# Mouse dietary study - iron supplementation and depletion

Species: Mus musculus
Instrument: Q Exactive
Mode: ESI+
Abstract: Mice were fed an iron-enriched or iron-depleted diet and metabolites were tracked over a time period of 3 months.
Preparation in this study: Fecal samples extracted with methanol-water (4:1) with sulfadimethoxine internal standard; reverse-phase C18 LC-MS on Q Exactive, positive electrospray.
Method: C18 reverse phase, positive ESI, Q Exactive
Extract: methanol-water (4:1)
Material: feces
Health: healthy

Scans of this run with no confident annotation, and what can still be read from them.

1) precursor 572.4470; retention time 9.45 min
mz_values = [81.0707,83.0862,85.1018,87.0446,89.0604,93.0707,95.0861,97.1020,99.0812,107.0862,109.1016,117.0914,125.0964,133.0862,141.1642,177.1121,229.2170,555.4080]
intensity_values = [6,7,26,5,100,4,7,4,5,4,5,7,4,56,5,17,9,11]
By mass alone: 141.1642 C10H21+, 95.0861 C7H11+, 89.0604 C4H9O2+, 87.0446 C4H7O2+, 85.1018 C6H13+, 83.0862 C6H11+, 81.0707 C6H9+. Commonly read as 89.0604 (polyethylene glycol unit), though other structures fit.

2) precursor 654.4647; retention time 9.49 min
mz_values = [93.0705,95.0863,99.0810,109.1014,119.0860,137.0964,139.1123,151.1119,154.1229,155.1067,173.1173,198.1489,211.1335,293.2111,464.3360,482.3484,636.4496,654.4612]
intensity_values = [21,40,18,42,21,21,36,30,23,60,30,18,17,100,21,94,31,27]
By mass alone: 119.0860 C9H11+, 109.1014 C8H13+, 99.0810 C6H11O+, 95.0863 C7H11+, 93.0705 C7H9+.

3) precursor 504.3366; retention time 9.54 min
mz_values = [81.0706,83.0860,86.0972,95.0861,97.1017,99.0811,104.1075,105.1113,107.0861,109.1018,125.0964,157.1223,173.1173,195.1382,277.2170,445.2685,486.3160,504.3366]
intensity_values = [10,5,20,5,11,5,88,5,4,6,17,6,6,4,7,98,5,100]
By mass alone: 109.1018 C8H13+, 104.1075 C5H14NO+, 99.0811 C6H11O+, 97.1017 C7H13+, 86.0972 C5H12N+, 81.0706 C6H9+. Commonly read as 104.1075 (choline), 86.0972 (leucine or isoleucine immonium), though other structures fit.

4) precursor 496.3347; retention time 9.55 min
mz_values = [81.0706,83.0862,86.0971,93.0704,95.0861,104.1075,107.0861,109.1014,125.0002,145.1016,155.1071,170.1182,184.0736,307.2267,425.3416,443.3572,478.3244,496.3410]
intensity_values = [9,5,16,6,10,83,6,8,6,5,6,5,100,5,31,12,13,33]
Mass differences fit H2O to 478.3244. By mass alone: 145.1016 C11H13+, 109.1014 C8H13+, 107.0861 C8H11+, 104.1075 C5H14NO+, 95.0861 C7H11+, 93.0704 C7H9+, 86.0971 C5H12N+, 83.0862 C6H11+, 81.0706 C6H9+. Commonly read as 104.1075 (choline), though other structures fit.

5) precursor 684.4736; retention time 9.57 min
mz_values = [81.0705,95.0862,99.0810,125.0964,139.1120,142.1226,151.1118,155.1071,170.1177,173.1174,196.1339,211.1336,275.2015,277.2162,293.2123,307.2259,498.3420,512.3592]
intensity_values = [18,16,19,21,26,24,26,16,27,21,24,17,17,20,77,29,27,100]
By mass alone: 99.0810 C6H11O+, 95.0862 C7H11+, 81.0705 C6H9+.

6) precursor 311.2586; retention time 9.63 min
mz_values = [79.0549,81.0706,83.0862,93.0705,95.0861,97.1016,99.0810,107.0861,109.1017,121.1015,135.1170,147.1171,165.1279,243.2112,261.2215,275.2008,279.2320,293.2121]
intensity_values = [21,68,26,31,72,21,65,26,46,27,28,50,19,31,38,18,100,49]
label = ["C6H7+","C6H9+","C6H11+","C7H9+","C7H11+","C7H13+","C6H11O+","C8H11+","C8H13+","C9H13+","C10H15+","C11H15+","C11H17O+","C18H27+ loss of CH8O3","C18H29O+ loss of CH6O2","","C18H31O2+ loss of CH4O",""]
Tentatively the lipid FA 18:2;O methyl ester (C19H34O3, [M+H]+). Estimated probability 0.52.

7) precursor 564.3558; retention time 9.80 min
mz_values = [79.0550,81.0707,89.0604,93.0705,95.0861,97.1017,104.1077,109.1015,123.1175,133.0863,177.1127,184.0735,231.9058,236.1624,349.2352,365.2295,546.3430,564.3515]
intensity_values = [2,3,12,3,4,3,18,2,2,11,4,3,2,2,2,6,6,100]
By mass alone: 123.1175 C9H15+, 109.1015 C8H13+, 104.1077 C5H14NO+, 97.1017 C7H13+, 95.0861 C7H11+, 93.0705 C7H9+, 89.0604 C4H9O2+, 81.0707 C6H9+, 79.0550 C6H7+. Commonly read as 104.1077 (choline), 89.0604 (polyethylene glycol unit), though other structures fit.

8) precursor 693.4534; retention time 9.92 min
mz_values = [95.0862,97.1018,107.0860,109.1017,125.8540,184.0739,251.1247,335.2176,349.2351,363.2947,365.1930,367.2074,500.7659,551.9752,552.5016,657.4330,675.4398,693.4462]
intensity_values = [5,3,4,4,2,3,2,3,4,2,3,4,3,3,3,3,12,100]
Mass differences fit 2 H2O to 657.4330. By mass alone: 109.1017 C8H13+, 107.0860 C8H11+, 97.1018 C7H13+, 95.0862 C7H11+.
